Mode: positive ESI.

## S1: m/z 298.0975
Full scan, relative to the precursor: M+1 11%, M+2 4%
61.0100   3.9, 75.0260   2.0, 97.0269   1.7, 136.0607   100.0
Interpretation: [M+H]+ of C11H15N5O3S, probably 5'-methylthioadenosine, CSCC1OC(n2cnc3c(N)ncnc32)C(O)C1O. Class: 5'-deoxyribonucleosides. Confidence 0.79. Eluted at 92 s.
Candidates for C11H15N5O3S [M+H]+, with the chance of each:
0.79 5'-methylthioadenosine, CSCC1OC(n2cnc3c(N)ncnc32)C(O)C1O
0.21 something else
Peak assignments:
136.0607 = C5H6N5+ protonated adenine

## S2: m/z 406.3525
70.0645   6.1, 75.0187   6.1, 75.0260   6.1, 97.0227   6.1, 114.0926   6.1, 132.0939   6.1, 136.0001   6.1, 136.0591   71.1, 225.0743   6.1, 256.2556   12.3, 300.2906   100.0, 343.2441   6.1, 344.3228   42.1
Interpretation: Small ions: 114.0926 C6H12NO+, 70.0645 C4H8N+. Eluted at 93 s.

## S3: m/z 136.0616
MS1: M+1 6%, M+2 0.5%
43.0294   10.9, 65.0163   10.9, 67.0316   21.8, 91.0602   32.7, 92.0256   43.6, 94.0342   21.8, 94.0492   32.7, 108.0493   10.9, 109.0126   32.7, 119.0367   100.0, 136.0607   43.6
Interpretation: Ion formula C5H6N5+; adduct and structure open. Eluted at 93 s.

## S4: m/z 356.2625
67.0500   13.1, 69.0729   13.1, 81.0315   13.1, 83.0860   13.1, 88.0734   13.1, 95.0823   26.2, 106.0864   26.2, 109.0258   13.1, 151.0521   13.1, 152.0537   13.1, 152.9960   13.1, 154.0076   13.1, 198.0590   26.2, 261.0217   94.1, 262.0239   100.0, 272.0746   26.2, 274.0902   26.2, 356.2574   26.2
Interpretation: Small ions: 106.0864 C4H12NO2+, 83.0860 C6H11+. The spectrum may be mixed. Eluted at 93 s.

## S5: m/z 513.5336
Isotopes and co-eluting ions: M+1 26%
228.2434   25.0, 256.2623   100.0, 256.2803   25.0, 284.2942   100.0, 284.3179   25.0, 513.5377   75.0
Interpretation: Formula candidates: C32H69N2O2+ (score 0.17, explains 86%). Eluted at 93 s.

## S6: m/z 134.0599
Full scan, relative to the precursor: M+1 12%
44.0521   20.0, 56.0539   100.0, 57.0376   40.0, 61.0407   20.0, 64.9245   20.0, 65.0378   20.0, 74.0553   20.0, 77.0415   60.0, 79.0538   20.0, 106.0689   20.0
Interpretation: Ion formula C8H8NO+; adduct and structure open. A better scan would help confirm this. Some main peaks are unassigned, so the spectrum may be mixed. Eluted at 94 s.

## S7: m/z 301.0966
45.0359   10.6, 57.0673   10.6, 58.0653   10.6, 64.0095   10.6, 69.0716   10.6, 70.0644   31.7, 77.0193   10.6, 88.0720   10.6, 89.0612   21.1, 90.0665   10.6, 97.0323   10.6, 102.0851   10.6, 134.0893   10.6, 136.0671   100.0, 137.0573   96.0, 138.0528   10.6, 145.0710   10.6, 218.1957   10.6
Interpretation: Small ions: 70.0644 C4H8N+, 58.0653 C3H8N+. The spectrum may be mixed. Eluted at 94 s.

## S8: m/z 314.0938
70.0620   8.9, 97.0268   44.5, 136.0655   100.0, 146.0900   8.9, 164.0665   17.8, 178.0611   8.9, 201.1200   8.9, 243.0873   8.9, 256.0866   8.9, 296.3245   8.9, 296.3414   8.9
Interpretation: Tentatively 5'-Deoxy-5'-(methylsulfinyl)adenosine, C[S+]([O-])CC1OC(n2cnc3c(N)ncnc32)C(O)C1O or a related isomer (C11H15N5O4S, [M+H]+). A better scan would help confirm this. Confidence 0.61. Eluted at 94 s.
Peak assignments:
164.0665 = C4H10N3O4+
178.0611 = C8H8N3O2+
256.0866 = C9H14N5O2S+

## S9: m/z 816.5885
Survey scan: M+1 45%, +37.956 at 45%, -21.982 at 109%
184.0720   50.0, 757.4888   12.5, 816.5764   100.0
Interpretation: Tentative composition C46H84NNaO7P+. This ion alone may not settle the call. Confidence 0.73. Eluted at 94 s.

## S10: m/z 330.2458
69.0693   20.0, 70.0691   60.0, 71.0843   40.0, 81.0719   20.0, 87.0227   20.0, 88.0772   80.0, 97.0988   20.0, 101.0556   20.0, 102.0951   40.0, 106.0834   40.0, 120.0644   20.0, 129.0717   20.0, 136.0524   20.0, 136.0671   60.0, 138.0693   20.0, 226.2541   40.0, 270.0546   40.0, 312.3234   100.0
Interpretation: Small ions: 120.0644 C4H10NO3+, 71.0843 C5H11+, 69.0693 C5H9+. Eluted at 94 s.

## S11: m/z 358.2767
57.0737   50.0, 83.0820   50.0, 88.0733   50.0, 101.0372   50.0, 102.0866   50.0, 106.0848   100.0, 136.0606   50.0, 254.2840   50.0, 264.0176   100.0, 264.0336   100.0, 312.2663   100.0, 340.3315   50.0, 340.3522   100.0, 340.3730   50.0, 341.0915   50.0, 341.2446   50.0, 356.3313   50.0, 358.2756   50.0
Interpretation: Tentative composition C20H40NO2S+. This spectrum alone may not be enough to confirm it. The spectrum may be mixed. Eluted at 94 s.

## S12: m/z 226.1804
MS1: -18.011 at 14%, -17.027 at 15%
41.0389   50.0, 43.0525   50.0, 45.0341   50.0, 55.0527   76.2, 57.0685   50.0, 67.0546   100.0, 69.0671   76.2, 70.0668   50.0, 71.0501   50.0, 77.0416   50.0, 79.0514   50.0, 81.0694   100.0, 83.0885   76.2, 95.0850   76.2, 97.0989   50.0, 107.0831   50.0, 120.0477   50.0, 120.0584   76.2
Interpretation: Tentative composition C13H24NO2+. Some main peaks are unassigned, so the spectrum may be mixed. Eluted at 96 s.

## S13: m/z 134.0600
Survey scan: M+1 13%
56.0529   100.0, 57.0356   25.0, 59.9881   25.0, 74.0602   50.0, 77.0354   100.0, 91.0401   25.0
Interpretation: Ion formula C8H8NO+; adduct and structure open. A better scan would help confirm this. Some main peaks are unassigned, so the spectrum may be mixed. Eluted at 96 s.

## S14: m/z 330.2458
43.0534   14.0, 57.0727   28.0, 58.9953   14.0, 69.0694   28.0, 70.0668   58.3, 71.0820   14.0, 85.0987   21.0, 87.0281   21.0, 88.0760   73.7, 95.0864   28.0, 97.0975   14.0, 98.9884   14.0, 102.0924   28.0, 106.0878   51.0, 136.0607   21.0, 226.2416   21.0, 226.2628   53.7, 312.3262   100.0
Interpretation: Small ions: 102.0924 C5H12NO+, 95.0864 C7H11+, 88.0760 C4H10NO+, 69.0694 C5H9+, 43.0534 C3H7+. The spectrum may be mixed. Eluted at 97 s.

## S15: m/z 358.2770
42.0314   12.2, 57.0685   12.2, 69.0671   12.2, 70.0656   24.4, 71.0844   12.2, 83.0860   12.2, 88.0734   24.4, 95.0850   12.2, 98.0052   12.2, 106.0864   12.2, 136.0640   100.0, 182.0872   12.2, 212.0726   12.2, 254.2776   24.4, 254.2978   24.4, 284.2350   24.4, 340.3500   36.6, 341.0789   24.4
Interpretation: Small ions: 106.0864 C4H12NO2+, 83.0860 C6H11+, 71.0844 C5H11+, 70.0656 C4H8N+, 57.0685 C4H9+. The spectrum may be mixed. Eluted at 97 s.

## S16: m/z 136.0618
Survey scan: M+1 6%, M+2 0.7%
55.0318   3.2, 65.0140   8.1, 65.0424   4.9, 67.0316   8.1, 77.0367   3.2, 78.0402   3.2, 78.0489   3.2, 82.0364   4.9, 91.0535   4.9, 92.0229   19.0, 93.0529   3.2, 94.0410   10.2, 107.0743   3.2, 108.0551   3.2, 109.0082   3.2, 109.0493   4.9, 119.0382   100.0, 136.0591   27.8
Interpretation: Ion formula C5H6N5+; adduct and structure open. A better scan would help confirm this. Eluted at 97 s.

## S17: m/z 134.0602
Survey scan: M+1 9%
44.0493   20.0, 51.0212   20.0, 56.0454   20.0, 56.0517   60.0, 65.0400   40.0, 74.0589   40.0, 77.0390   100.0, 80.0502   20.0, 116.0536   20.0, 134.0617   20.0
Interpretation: Ion formula C8H8NO+; adduct and structure open. A better scan would help confirm this. Eluted at 98 s.

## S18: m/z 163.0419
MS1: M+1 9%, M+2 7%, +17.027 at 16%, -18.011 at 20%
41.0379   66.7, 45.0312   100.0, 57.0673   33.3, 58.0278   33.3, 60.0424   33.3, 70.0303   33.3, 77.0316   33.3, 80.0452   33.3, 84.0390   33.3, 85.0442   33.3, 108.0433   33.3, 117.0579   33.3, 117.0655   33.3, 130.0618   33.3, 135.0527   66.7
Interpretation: Ion formula C6H11O3S+; adduct and structure open. This ion alone may not settle the call. Some main peaks are unassigned, so the spectrum may be mixed. Eluted at 99 s.

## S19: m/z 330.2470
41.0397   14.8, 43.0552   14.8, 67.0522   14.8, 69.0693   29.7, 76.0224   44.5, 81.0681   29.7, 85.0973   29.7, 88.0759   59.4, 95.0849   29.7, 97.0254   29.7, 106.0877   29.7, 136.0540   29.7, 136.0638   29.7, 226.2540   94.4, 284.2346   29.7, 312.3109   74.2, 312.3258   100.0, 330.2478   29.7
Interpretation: Small ions: 88.0759 C4H10NO+, 69.0693 C5H9+, 43.0552 C3H7+, 41.0397 C3H5+. The spectrum may be mixed. Eluted at 99 s.

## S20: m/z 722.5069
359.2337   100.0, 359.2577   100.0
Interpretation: Ion formula C41H73NO7P+; adduct and structure open. Class: Glycerophospholipids. A better scan would help confirm this. Confidence 0.94. The spectrum may be mixed. Eluted at 99 s.
Peak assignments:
359.2577 = C23H35O3+

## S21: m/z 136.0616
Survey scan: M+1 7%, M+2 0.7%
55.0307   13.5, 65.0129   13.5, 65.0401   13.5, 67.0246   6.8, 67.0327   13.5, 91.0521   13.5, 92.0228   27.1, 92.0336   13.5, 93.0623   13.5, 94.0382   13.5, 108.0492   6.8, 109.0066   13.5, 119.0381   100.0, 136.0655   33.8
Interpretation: Ion formula C5H6N5+; adduct and structure open. A better scan would help confirm this. Eluted at 99 s.

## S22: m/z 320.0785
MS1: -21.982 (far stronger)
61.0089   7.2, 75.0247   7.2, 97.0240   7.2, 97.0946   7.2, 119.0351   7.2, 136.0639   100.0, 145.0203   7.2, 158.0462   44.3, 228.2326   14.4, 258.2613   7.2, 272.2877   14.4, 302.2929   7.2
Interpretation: [M+Na]+ of C11H15N5O3S; best candidate, uncertain: 5'-methylthioadenosine, CSCC1OC(n2cnc3c(N)ncnc32)C(O)C1O. Confidence 0.67. Eluted at 99 s.
Candidates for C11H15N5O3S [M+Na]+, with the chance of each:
0.67 5'-methylthioadenosine, CSCC1OC(n2cnc3c(N)ncnc32)C(O)C1O
0.33 something else
Peak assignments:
75.0247 = C3H7S+
119.0351 = C5H3N4+

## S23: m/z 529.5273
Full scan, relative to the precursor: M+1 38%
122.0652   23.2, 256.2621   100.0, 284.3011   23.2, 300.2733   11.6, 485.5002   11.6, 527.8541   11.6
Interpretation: Formula candidates: C32H69N2O3+ (score 0.08, explains 45%). Eluted at 99 s.

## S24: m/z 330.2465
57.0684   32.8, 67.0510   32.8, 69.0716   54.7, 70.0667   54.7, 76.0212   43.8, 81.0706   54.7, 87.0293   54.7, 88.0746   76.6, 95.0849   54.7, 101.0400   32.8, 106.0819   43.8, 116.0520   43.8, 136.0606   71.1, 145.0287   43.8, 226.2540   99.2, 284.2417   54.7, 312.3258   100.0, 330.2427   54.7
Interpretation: Losses from the precursor: CH2O2 to 284.2417. Small ions: 88.0746 C4H10NO+, 81.0706 C6H9+, 57.0684 C4H9+. The spectrum may be mixed. Eluted at 101 s.

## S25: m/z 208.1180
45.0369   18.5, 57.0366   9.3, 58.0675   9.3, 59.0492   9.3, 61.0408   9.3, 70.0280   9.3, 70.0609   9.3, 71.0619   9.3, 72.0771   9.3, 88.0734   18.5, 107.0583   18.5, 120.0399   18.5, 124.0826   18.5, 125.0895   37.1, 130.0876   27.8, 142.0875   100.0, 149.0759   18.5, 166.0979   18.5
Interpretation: Small ions: 59.0492 C3H7O+. The spectrum may be mixed. Eluted at 102 s.

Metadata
Species: Homo sapiens
MS platform: ABI Sciex 6600 TripleTOF
Material: Cultured cells
Strain: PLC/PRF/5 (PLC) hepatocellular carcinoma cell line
Genotype: wild type
Sample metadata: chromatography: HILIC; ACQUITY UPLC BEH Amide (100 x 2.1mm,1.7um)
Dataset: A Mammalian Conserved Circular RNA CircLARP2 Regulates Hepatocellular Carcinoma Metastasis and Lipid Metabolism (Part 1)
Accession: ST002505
